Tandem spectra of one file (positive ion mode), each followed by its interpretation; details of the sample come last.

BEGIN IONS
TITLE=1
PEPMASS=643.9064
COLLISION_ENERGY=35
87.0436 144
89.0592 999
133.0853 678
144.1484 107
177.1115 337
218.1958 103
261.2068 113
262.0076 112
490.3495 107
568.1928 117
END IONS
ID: Not annotated. The spectrum may be mixed. RT 4.7 min.

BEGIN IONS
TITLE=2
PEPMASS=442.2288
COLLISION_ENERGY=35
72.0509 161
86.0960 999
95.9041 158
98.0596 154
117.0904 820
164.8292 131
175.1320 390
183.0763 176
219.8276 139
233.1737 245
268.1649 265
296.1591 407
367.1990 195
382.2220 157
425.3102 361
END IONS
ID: Unknown. The spectrum may be mixed. RT 4.8 min.

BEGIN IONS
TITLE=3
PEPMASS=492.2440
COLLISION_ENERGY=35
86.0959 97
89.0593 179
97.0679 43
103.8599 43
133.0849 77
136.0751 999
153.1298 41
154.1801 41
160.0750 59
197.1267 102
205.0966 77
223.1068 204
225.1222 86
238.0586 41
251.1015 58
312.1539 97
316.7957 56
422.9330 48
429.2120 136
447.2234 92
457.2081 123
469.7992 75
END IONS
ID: Ion formula probably C23H34N5O7+. (p = 0.63). RT 4.7 min.
Peak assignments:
429.2120 C22H29N4O5+ (CH5NO2 lost)
312.1539 C14H22N3O5+ (C9H12N2O2 lost)
251.1015 C12H15N2O4+
225.1222 C11H17N2O3+
223.1068 C11H15N2O3+
205.0966 C11H13N2O2+
197.1267 C10H17N2O2+
160.0750 C10H10NO+
136.0751 C8H10NO+
133.0849 C6H13O3+
89.0593 C4H9O2+
86.0959 C5H12N+

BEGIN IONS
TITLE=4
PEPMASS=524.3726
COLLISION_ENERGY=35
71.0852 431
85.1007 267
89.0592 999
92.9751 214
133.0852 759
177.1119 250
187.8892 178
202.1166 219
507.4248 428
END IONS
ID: No annotation. The spectrum may be mixed. RT 4.8 min.

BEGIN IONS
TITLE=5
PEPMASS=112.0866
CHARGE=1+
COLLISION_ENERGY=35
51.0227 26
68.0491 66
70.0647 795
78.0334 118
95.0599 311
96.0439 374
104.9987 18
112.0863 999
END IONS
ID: Likely formula C5H9N3 ([M+H]+, ion C5H10N3+). (p = 0.74). RT 4.8 min.
Peak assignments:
112.0863 precursor
95.0599 C5H7N2+ (NH3 lost)
70.0647 C4H8N+ (CH2N2 lost)
68.0491 C4H6N+ (CH4N2 lost)
Chance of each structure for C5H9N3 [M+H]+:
2,5-dihydropyrrole-1-carboximidamide, N=C(N)N1CC=CC1, p=0.29
5-imino-3,4-dihydro-2H-pyridin-6-amine, N=C1CCCN=C1N, p=0.06
not listed, p=0.65

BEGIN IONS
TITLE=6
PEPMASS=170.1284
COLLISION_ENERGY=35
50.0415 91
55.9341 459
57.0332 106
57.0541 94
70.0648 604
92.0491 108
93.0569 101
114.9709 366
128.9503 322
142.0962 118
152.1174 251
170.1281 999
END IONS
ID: Composition C8H16N3O+; not identified further. The spectrum may be mixed. RT 4.8 min.

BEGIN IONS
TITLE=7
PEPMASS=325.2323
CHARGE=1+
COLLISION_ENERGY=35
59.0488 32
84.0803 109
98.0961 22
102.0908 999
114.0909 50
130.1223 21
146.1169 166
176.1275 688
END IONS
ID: Candidate ion formulas, none certain: C14H33N2O6+ (score 0.53, explains 84%). Under C14H33N2O6+: peaks explained: 176.1275 C8H18NO3+, 146.1169 C7H16NO2+, 114.0909 C6H12NO+, 102.0908 C5H12NO+, 84.0803 C5H10N+. RT 4.8 min.

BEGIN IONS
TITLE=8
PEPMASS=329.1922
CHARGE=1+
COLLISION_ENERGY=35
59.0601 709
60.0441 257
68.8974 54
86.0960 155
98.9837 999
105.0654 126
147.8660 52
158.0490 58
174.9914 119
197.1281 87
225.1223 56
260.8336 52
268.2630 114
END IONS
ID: Unassigned. The spectrum may be mixed. RT 4.8 min.

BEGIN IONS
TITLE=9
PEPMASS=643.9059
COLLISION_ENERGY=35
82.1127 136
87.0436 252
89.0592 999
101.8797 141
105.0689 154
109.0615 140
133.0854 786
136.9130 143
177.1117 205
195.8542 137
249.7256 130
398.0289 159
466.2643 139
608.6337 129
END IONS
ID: Unassigned. The spectrum may be mixed. RT 4.8 min.

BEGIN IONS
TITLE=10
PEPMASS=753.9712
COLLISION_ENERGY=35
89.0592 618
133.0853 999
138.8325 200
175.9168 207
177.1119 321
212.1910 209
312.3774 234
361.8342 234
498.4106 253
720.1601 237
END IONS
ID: No confident match or formula. The spectrum may be mixed. RT 4.8 min.

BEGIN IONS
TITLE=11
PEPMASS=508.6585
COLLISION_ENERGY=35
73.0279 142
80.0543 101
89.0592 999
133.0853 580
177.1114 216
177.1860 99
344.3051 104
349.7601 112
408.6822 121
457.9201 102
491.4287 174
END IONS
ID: Unknown. The spectrum may be mixed. RT 4.8 min.

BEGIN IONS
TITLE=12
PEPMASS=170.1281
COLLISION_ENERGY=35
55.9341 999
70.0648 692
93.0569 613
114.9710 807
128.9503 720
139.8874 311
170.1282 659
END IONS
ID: Composition C8H16N3O+; not identified further. Much of the strong signal is not assigned to this ion. The spectrum may be mixed. RT 4.8 min.

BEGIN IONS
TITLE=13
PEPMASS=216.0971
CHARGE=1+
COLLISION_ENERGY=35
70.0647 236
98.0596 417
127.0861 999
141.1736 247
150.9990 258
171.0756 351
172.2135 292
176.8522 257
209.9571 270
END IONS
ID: Ion formula probably C8H14N3O4+. (p = 0.80). RT 4.8 min.
Peak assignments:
171.0756 C7H11N2O3+ (CH3NO lost)
127.0861 C6H11N2O+ (C2H3NO3 lost)
98.0596 C5H8NO+ (C3H6N2O3 lost)
70.0647 C4H8N+ (C4H6N2O4 lost)
Chance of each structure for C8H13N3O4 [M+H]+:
NC(=O)C1CCCN1C(=O)CNC(=O)O, p=0.14
(2-carbamoylpyrrolidin-1-yl)-(2-oxoethyl)carbamic acid, NC(=O)C1CCCN1N(CC=O)C(=O)O, p=0.07
not listed, p=0.79

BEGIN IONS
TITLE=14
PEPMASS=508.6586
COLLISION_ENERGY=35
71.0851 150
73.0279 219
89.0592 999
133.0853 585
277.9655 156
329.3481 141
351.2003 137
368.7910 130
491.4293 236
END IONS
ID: Unassigned. The spectrum may be mixed. RT 4.7 min.

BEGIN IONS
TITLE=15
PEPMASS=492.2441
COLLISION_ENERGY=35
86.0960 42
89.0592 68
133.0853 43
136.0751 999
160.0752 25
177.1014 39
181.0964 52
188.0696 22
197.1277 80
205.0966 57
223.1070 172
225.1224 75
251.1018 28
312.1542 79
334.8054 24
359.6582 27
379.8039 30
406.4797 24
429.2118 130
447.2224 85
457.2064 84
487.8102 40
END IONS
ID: Likely formula C23H33N5O7 ([M+H]+, ion C23H34N5O7+). Class: Polypeptides. (p = 0.88). RT 4.8 min.
Peak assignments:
457.2064 C23H29N4O6+ (H2O + NH3 lost)
447.2224 C22H31N4O6+ (CH3NO lost)
429.2118 C22H29N4O5+ (CH5NO2 lost)
312.1542 C14H22N3O5+ (C9H12N2O2 lost)
225.1224 C11H17N2O3+
223.1070 C11H15N2O3+
205.0966 C11H13N2O2+
197.1277 C10H17N2O2+
181.0964 C9H13N2O2+
136.0751 C8H10NO+
133.0853 C6H13O3+
89.0592 C4H9O2+
86.0960 C5H12N+
Chance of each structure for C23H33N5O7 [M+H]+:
CC(C)CC(NC(=O)C1CCC(=O)N1)C(=O)NC(CO)C(=O)NC(Cc1ccc(O)cc1)C(N)=O (in silico), p=0.14
not listed, p=0.86

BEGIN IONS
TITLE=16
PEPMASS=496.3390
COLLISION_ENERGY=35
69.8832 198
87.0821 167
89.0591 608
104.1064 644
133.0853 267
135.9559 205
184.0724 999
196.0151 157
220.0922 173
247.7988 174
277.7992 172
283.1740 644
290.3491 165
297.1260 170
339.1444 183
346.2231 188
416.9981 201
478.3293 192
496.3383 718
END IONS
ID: Composition C24H51NO7P+; not identified further. The spectrum may be mixed. RT 4.7 min.

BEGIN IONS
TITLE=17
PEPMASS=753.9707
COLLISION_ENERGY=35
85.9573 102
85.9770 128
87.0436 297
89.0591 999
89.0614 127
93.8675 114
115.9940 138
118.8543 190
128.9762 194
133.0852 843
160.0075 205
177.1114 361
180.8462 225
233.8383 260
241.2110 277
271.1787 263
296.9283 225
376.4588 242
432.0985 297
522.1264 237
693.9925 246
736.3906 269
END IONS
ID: Not annotated. The spectrum may be mixed. RT 4.7 min.

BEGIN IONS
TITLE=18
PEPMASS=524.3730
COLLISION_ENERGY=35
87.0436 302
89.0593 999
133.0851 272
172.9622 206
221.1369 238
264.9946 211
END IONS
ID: No confident match or formula. The spectrum may be mixed. RT 4.7 min.

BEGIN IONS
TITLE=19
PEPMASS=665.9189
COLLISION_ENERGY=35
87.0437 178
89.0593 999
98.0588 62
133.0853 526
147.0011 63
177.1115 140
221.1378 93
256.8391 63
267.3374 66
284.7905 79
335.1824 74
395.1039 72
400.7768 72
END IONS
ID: Not annotated. The spectrum may be mixed. RT 4.7 min.

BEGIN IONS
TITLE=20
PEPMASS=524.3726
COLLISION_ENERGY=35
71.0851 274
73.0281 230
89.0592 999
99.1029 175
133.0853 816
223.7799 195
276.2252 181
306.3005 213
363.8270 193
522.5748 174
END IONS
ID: No confident match or formula. The spectrum may be mixed. RT 4.7 min.

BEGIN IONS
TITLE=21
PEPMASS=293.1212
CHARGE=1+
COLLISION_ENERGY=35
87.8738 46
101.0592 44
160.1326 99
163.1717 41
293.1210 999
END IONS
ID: Ion formula probably C11H18N4NaO4+. This scan alone may not settle the call. (p = 0.77). RT 4.7 min.
Peak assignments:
293.1210 precursor
160.1326 C8H18NO2+ (C3N3NaO2 lost)
101.0592 C5H9O2+ (C6H9N4NaO2 lost)

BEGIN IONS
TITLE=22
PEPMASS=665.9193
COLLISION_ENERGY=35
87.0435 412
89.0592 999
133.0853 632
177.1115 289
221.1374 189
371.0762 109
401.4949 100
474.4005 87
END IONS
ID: Unassigned. The spectrum may be mixed. RT 4.8 min.

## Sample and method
Organism or sample type: Homo sapiens
Mass spectrometer: Obitrap ID-X Tribrid
Study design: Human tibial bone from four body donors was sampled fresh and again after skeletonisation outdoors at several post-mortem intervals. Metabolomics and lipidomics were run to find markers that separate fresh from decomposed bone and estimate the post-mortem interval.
Material: tibial bone
Decomposition stage: Fresh
Method: HILIC, positive ESI, metabolomics
Clinical group: deceased body donor
Time: 2-10 days (fresh, pre-placement)
Project: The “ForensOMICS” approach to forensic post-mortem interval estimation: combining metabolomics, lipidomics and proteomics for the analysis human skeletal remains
